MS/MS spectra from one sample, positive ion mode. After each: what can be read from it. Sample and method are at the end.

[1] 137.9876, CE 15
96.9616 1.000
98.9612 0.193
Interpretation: Reads as inorganic or metal-containing ion. A better scan would help confirm this. Eluted at 280 s.

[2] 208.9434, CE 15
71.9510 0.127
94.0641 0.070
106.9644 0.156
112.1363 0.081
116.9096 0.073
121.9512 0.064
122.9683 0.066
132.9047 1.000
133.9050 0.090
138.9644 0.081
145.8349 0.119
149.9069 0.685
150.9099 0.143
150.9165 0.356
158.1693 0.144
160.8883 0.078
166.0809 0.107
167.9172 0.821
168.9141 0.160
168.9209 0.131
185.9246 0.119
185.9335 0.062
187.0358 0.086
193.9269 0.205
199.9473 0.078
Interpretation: Reads as inorganic or metal-containing ion. Eluted at 284 s.

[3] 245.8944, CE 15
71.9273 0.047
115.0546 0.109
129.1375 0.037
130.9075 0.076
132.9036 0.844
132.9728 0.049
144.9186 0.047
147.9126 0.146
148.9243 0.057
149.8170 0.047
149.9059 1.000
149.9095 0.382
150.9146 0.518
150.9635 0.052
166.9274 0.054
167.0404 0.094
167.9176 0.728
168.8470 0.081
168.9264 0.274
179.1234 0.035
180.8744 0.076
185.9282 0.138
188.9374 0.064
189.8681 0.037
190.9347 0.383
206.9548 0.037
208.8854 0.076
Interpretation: Reads as inorganic or metal-containing ion. Eluted at 285 s.

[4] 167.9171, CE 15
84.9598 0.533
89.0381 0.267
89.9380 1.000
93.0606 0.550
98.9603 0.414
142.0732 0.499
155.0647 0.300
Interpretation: Reads as inorganic or metal-containing ion. Eluted at 286 s.

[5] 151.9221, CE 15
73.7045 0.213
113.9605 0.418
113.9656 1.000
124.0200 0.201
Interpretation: Reads as inorganic or metal-containing ion. A better scan would help confirm this. Eluted at 293 s.

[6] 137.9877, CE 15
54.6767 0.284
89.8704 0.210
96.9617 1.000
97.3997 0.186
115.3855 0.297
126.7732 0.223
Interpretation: Reads as inorganic or metal-containing ion. A better scan would help confirm this. Eluted at 296 s.

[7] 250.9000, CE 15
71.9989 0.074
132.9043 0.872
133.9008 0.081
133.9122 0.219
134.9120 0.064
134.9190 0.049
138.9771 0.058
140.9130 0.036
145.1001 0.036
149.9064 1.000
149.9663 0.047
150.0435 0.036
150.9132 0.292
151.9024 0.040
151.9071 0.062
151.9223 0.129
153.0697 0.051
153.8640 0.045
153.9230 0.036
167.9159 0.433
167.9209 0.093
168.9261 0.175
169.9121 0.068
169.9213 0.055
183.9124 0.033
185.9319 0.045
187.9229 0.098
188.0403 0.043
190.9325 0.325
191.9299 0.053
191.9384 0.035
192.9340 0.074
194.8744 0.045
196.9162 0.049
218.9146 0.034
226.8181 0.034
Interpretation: Reads as inorganic or metal-containing ion. Eluted at 305 s.

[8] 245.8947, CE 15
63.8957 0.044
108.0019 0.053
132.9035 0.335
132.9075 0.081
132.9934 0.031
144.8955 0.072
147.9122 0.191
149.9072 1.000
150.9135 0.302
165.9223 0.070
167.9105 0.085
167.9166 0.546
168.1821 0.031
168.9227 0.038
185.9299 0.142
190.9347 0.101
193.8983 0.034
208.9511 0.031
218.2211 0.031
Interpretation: Reads as inorganic or metal-containing ion. Eluted at 308 s.

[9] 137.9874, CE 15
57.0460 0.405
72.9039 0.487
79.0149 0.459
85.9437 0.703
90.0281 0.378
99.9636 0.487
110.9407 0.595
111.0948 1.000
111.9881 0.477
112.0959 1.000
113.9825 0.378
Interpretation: Reads as inorganic or metal-containing ion. A better scan would help confirm this. Eluted at 311 s.

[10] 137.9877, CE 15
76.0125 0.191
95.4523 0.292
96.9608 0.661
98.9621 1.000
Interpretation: Reads as inorganic or metal-containing ion. A better scan would help confirm this. Eluted at 321 s.

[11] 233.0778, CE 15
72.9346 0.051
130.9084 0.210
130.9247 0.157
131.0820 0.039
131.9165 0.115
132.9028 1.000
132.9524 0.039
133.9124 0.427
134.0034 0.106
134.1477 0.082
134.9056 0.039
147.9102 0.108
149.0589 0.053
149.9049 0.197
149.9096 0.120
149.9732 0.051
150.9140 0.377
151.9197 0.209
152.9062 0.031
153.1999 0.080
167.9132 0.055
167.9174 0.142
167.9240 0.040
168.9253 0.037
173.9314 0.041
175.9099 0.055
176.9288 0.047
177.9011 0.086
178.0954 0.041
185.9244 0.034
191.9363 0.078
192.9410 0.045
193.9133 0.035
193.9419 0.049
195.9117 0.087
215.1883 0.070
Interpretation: Reads as inorganic or metal-containing ion. Eluted at 322 s.

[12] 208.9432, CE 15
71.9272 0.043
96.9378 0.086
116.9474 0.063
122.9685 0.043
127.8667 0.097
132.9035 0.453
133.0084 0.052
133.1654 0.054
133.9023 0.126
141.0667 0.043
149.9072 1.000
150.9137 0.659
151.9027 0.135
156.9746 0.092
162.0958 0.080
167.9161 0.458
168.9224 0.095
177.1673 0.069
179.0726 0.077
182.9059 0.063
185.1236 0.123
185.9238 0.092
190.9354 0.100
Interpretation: Reads as inorganic or metal-containing ion. Eluted at 323 s.

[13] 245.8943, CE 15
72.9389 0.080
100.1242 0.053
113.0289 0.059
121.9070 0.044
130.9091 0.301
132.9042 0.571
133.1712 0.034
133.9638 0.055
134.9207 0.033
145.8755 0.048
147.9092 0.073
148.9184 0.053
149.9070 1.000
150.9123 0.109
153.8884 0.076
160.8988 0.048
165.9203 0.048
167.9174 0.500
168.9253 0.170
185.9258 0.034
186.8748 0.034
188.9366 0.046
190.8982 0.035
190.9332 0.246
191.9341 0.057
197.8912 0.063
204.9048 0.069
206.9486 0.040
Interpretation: Reads as inorganic or metal-containing ion. Eluted at 333 s.

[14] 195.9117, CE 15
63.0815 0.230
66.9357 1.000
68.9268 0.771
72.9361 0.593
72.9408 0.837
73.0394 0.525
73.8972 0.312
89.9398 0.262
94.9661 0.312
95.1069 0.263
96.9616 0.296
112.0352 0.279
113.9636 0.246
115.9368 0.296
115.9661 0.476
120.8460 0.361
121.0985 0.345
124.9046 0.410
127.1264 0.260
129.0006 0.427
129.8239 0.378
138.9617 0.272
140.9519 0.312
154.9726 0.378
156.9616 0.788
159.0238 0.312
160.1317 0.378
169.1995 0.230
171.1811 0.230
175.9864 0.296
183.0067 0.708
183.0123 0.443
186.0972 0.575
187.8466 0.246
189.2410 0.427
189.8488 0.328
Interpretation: Reads as inorganic or metal-containing ion. A better scan would help confirm this. Eluted at 335 s.

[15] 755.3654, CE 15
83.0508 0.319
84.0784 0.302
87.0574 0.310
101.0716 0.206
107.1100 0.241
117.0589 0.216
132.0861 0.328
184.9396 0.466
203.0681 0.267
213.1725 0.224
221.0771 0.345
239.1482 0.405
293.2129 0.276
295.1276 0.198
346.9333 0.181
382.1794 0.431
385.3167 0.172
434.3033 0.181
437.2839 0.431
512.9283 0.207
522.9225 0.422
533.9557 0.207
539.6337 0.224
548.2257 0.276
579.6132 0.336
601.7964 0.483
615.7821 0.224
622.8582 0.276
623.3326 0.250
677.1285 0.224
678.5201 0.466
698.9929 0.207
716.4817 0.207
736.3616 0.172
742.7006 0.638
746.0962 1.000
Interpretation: Reads as multiply charged ion. This ion alone may not settle the call. The spectrum may be mixed. Eluted at 340 s.

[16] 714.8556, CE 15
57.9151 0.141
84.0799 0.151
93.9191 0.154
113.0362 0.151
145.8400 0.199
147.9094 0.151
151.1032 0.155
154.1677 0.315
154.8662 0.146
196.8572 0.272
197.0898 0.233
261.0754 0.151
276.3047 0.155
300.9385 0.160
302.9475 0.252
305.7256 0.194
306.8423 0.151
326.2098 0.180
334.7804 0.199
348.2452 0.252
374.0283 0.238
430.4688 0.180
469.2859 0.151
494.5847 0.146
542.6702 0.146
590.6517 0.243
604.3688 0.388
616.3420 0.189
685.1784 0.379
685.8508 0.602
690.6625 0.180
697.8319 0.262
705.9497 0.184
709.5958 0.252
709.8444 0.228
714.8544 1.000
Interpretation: Precursor loses NH3 to 697.8319. The spectrum may be mixed. Eluted at 346 s.

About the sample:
Instrument: Waters SYNAPT G2-S
